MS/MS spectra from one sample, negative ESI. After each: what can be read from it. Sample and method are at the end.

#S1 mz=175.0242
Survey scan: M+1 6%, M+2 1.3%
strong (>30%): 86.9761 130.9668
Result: Tentative composition C6H7O6-. May be an in-source fragment. Much of the strong signal is not assigned to this ion. Retention time: 429 s. CE 15.

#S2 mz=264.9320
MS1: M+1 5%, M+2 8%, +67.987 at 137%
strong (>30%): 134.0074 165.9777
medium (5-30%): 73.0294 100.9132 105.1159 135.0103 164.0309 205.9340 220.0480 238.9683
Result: Reads as inorganic or metal-containing ion. A better scan would help confirm this. Retention time: 732 s. CE 15.

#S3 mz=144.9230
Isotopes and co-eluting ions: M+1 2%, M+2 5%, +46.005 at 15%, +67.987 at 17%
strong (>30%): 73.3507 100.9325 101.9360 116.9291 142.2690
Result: Reads as inorganic or metal-containing ion. A better scan would help confirm this. Retention time: 597 s. CE 15.

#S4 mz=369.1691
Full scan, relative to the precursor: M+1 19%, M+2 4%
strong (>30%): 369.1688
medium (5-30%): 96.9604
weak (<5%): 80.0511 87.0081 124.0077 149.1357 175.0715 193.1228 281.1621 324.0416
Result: Ranked ion formulas (unconfirmed): C14H29N2O7S- 0.15. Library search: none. Retention time: 428 s. CE 15.

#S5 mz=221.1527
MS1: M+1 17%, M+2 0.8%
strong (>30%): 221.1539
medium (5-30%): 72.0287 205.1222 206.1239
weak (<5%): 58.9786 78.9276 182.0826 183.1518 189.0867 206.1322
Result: Likely formula C14H22O2 ([M-H]-, ion C14H21O2-). A better scan would help confirm this. Retention time: 518 s. CE 15.
Peaks: m/z 221.1539 C14H21O2- (precursor) | m/z 205.1222 C13H17O2- (CH4 lost)
Possible structures for C14H22O2 [M-H]- (probability): 2,5-Di-tert-butylhydroquinone, CC(C)(C)c1cc(O)c(C(C)(C)C)cc1O 35% | 2,6-Di-tert-butylhydroquinone, CC(C)(C)c1cc(O)cc(C(C)(C)C)c1O 8% | not listed 57%

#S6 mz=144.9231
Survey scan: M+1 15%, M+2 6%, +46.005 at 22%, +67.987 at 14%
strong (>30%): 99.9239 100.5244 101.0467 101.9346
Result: Reads as metal adduct ion. A better scan would help confirm this. Retention time: 590 s. CE 15.

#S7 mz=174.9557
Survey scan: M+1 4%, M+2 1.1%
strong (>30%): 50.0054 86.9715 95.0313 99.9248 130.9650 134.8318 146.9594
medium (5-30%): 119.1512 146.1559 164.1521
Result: Reads as inorganic or metal-containing ion. A better scan would help confirm this. Retention time: 816 s. CE 15.

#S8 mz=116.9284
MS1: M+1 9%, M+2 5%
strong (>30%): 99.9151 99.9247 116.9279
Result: Reads as inorganic or metal-containing ion. A better scan would help confirm this. Retention time: 645 s. CE 15.

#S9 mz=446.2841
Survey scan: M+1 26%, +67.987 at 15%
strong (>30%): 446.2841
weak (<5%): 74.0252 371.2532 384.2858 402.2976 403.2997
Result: Neutral losses: CO2 to 402.2976, C2H5NO2 to 371.2532. No confident formula. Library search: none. Retention time: 439 s. CE 15.

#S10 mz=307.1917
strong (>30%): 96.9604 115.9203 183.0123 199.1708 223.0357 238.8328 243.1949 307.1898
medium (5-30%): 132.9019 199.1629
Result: Tentative composition C18H27O4-. A better scan would help confirm this. Much of the strong signal is not assigned to this ion. The spectrum may be mixed. Retention time: 570 s. CE 15.

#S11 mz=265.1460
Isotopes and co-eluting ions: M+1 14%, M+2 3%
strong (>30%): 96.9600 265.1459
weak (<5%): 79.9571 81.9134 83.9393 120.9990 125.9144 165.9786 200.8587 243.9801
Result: Likely Dodecyl sulfate, CCCCCCCCCCCCOS(=O)(=O)O or a close isomer (C12H26O4S, [M-H]-). Likely class: Organic sulfuric acids and derivatives. A better scan would help confirm this. Retention time: 611 s. CE 15.
Peaks: m/z 265.1459 C12H25O4S- (precursor) | m/z 96.9600 HO4S-
Possible structures for C12H26O4S [M-H]- (probability): Dodecyl sulfate, CCCCCCCCCCCCOS(=O)(=O)O 85% | not listed 15%

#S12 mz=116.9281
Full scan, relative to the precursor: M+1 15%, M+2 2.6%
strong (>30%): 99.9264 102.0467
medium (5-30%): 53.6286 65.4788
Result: Reads as inorganic or metal-containing ion. A better scan would help confirm this. Retention time: 636 s. CE 15.

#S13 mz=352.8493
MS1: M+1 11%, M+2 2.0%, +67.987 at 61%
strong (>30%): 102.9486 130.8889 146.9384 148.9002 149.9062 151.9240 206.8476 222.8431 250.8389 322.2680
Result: Reads as inorganic or metal-containing ion. A better scan would help confirm this. Retention time: 828 s. CE 15.

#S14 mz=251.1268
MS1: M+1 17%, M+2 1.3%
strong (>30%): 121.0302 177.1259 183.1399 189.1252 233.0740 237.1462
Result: Likely formula C12H22O4 ([M+Na-2H]-, ion C12H20NaO4-). Another ion of the same compound would help confirm this. Retention time: 433 s. CE 15.
Peaks: m/z 189.1252 C11H18NaO- (CH2O3 lost) | m/z 183.1399 C11H19O2- (CHNaO2 lost) | m/z 177.1259 C10H18NaO- (C2H2O3 lost) | m/z 121.0302 C7H5O2-

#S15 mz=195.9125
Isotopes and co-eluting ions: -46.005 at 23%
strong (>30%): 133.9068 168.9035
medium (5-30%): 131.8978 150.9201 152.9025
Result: Ion formula C5HCl3NO-; adduct and structure open. A better scan would help confirm this. Much of the strong signal is not assigned to this ion. Retention time: 835 s. CE 15.

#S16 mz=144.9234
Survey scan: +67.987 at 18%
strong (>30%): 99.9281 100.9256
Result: Reads as inorganic or metal-containing ion. A better scan would help confirm this. Retention time: 615 s. CE 15.

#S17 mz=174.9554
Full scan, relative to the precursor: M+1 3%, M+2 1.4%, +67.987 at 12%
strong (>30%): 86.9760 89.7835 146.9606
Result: Reads as inorganic or metal-containing ion. A better scan would help confirm this. Retention time: 825 s. CE 15.

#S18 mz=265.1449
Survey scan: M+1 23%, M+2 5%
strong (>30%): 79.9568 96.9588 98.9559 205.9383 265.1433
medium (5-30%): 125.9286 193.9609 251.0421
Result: Tentative composition C15H21O4-. A better scan would help confirm this. Much of the strong signal is not assigned to this ion. Retention time: 492 s. CE 15.

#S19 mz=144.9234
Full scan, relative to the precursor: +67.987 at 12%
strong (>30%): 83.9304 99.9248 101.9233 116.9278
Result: Reads as inorganic or metal-containing ion. A better scan would help confirm this. Retention time: 671 s. CE 15.

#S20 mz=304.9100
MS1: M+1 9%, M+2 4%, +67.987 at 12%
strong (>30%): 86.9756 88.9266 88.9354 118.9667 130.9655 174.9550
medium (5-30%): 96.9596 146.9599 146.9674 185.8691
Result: Reads as inorganic or metal-containing ion. A better scan would help confirm this. Retention time: 809 s. CE 15.

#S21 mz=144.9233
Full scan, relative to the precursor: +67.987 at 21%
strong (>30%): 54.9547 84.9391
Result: Reads as inorganic or metal-containing ion. A better scan would help confirm this. Retention time: 638 s. CE 15.

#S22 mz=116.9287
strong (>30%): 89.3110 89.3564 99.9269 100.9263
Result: Reads as inorganic or metal-containing ion. A better scan would help confirm this. Retention time: 653 s. CE 15.

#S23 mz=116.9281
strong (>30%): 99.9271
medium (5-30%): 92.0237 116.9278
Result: Reads as inorganic or metal-containing ion. A better scan would help confirm this. Retention time: 668 s. CE 15.

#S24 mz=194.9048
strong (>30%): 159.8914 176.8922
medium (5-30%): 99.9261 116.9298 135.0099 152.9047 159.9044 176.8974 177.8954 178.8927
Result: Reads as inorganic or metal-containing ion. A better scan would help confirm this. The spectrum may be mixed. Retention time: 505 s. CE 15.

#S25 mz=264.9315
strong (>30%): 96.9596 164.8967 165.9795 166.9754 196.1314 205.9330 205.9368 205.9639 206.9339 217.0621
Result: Reads as inorganic or metal-containing ion. A better scan would help confirm this. The spectrum may be mixed. Retention time: 653 s. CE 15.

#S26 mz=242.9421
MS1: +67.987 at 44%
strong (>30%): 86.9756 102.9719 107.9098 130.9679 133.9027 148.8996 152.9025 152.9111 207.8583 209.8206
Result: Reads as inorganic or metal-containing ion. A better scan would help confirm this. Retention time: 822 s. CE 15.

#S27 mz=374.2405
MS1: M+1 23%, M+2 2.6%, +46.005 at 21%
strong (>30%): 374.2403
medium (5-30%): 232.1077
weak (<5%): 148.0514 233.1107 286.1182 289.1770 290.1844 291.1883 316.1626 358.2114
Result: No confident formula. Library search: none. Retention time: 467 s. CE 15.

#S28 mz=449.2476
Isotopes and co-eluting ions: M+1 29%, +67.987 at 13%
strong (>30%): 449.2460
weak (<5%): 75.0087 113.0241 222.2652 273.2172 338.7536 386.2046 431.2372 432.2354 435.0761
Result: Neutral losses: H2O to 431.2372, C6H8O6 to 273.2172. Ranked ion formulas (unconfirmed): C20H37N2O9- 0.21. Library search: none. Retention time: 503 s. CE 15.

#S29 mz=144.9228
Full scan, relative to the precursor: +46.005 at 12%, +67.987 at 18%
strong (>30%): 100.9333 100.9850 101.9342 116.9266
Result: Reads as metal adduct ion. A better scan would help confirm this. Retention time: 630 s. CE 15.

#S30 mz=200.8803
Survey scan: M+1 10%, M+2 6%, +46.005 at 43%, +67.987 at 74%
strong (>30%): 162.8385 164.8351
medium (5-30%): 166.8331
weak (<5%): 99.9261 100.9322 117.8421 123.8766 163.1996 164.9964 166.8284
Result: Reads as inorganic or metal-containing ion. Retention time: 814 s. CE 15.

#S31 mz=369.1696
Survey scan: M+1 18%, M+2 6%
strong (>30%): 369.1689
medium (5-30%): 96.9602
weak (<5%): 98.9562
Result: Tentative composition C22H25O5-. May be an in-source fragment. Retention time: 434 s. CE 15.

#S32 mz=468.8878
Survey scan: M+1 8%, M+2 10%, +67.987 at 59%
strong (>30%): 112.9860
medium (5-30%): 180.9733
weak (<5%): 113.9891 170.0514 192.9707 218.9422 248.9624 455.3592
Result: Reads as inorganic or metal-containing ion. Retention time: 719 s. CE 15.

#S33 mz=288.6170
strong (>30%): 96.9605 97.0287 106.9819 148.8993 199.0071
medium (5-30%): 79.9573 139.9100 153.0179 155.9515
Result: Reads as multiply charged ion. Another ion of the same compound would help confirm this. Retention time: 471 s. CE 15.

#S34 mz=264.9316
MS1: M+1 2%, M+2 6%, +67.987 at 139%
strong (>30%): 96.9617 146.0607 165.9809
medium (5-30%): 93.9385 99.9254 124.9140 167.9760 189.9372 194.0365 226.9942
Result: Reads as inorganic or metal-containing ion. A better scan would help confirm this. Retention time: 773 s. CE 15.

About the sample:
Acquired on: Waters SYNAPT G2-S
